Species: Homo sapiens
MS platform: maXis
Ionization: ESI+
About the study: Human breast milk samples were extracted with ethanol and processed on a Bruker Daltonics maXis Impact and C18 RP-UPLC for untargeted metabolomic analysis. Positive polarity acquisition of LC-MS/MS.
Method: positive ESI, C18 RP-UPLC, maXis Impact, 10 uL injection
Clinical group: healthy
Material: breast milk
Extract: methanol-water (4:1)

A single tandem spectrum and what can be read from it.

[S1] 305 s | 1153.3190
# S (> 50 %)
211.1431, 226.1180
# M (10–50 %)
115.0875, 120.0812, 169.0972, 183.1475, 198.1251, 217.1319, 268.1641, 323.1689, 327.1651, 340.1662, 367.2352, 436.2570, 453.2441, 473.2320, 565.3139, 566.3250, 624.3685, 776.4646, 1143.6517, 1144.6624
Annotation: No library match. No confident formula. Small ions: 120.0812 C8H10N+, 115.0875 C5H11N2O+.
